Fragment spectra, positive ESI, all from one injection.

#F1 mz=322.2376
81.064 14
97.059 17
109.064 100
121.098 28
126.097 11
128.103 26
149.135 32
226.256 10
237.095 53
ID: Tentative composition C19H32NO3+. Much of the strong signal is not assigned to this ion. Retention 1394 s.

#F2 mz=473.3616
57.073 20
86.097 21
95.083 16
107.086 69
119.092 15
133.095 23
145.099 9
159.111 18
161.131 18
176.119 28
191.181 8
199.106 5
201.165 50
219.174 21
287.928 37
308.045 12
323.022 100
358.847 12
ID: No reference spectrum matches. No formula scored well. Small ions: 133.095 C5H13N2O2+, 107.086 C8H11+, 86.097 C5H12N+. Commonly read as 86.097 (leucine or isoleucine immonium), though other structures fit. Retention 1333 s.

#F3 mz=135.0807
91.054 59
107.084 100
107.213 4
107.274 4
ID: C9H11O+; most likely C9H10O as [M+H]+. No structure assigned. Retention 1426 s.

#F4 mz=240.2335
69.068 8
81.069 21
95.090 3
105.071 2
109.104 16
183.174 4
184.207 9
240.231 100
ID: C15H30NO+; most likely C15H29NO as [M+H]+. No structure assigned. Estimated probability 0.77. Retention 1339 s.
Chance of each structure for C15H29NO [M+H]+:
- CC=CCC1CCCC(CC(O)CCCC)N1 (in silico) 0.07
- Pseudodistamine, CCCC=CC=CCNCC(O)CCCCC 0.05
- something else 0.88
Peak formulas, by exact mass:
- 69.068: C5H9+
- 81.069: C6H9+
- 105.071: C8H9+
- 183.174: C12H23O+
- 184.207: C12H26N+
- 240.231: precursor

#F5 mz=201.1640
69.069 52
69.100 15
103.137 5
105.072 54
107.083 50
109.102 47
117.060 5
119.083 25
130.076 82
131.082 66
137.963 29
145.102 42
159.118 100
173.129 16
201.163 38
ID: Ion formula C15H21+; adduct and structure open. Much of the strong signal is not assigned to this ion. Retention 1326 s.

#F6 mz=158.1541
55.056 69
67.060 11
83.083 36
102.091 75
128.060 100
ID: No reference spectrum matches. No formula scored well. Losses from the precursor: C4H8 to 102.091. Small ions: 55.056 C4H7+. Retention 1421 s.

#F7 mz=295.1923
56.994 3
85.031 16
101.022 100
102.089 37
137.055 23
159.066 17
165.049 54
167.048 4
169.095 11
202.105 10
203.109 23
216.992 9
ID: C17H27O4+; most likely C17H26O4 as [M+H]+. No structure assigned. Retention 1363 s.

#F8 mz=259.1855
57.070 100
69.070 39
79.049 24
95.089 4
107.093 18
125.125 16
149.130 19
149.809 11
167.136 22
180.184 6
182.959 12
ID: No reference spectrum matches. No formula scored well. Small ions: 69.070 C5H9+, 57.070 C4H9+. Retention 1327 s.

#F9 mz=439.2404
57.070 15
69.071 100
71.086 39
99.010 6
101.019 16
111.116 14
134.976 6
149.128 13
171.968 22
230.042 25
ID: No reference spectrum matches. No formula scored well. Small ions: 111.116 C8H15+, 71.086 C5H11+, 69.071 C5H9+, 57.070 C4H9+. Retention 1391 s.

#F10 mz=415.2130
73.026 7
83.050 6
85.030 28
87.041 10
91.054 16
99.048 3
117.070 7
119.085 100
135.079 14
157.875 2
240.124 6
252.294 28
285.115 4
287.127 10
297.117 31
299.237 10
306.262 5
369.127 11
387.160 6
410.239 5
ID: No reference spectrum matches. Ranked ion formulas (unconfirmed): C25H27N4O2+ (64% of fragment height). Small ions: 85.030 C4H5O2+. Retention 1399 s.

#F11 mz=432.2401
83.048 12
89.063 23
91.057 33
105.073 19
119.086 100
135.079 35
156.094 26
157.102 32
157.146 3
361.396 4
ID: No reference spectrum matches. Ranked ion formulas (unconfirmed): C21H38NO6S+ (86% of fragment height). Retention 1347 s.

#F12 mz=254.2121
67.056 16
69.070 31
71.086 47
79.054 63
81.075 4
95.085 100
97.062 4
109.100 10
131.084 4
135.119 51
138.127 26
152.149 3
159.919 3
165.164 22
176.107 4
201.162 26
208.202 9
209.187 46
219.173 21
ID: Tentative composition C15H28NO2+. Estimated probability 0.90. Retention 1342 s.
Peak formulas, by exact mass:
- 67.056: C5H7+
- 69.070: C5H9+
- 71.086: C5H11+
- 79.054: C6H7+
- 95.085: C7H11+
- 109.100: C8H13+
- 131.084: C10H11+
- 138.127: C9H16N+
- 165.164: C12H21+
- 201.162: C15H21+
- 219.173: C15H23O+

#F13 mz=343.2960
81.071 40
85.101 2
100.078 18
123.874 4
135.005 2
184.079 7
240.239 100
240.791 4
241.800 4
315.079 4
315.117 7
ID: Tentative composition C19H39N2O3+. Retention 1368 s.

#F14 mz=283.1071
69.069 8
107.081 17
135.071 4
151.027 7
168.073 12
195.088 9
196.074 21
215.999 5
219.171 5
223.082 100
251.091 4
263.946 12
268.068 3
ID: C16H15N2O3+; most likely C16H14N2O3 as [M+H]+. No structure assigned. Much of the strong signal is not assigned to this ion. Retention 1364 s.

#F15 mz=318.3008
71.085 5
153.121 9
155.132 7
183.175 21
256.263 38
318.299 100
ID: Tentative composition C18H40NO3+. Estimated probability 0.64. Retention 1374 s.
Chance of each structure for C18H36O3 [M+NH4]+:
- 2-hydroxyoctadecanoate, CCCCCCCCCCCCCCCCC(O)C(=O)O 0.12
- something else 0.88
Peak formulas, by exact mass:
- 71.085: C5H11+
- 256.263: C16H34NO+
- 318.299: precursor

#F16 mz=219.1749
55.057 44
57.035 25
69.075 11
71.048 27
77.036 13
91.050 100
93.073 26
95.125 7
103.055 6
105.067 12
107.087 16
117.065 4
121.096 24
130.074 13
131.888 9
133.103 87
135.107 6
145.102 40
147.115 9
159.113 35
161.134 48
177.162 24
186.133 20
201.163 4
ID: Tentative composition C15H23O+. Much of the strong signal is not assigned to this ion. Retention 1337 s.

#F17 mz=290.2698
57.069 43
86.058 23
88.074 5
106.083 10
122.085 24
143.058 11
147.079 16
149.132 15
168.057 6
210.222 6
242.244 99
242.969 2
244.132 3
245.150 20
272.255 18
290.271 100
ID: Ion formula C16H36NO3+; adduct and structure open. A better scan would help confirm this. Retention 1386 s.

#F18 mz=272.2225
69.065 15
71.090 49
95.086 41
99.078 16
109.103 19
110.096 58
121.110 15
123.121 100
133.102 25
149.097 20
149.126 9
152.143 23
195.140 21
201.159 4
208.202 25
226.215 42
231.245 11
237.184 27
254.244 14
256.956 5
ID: Tentative composition C15H30NO3+. Estimated probability 0.86. Retention 1349 s.
Peak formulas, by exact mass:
- 95.086: C7H11+
- 109.103: C8H13+
- 110.096: C7H12N+
- 133.102: C10H13+
- 149.097: C10H13O+
- 152.143: C10H18N+
- 195.140: C12H19O2+
- 226.215: C14H28NO+
- 237.184: C15H25O2+

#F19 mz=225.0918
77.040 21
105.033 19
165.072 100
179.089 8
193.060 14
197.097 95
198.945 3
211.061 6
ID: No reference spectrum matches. No formula scored well. Losses from the precursor: CO to 197.097, C2H4O2 to 165.072. Retention 1329 s.

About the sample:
Sample origin: Streptomyces sp.
Instrument: 6530A Q-TOF LC/MS
This injection: strain: CC228A; latitude and longitude as deposited: 26.59 N, 102.03 W
Project: Mexican Actinobacterial Isolates
Accession: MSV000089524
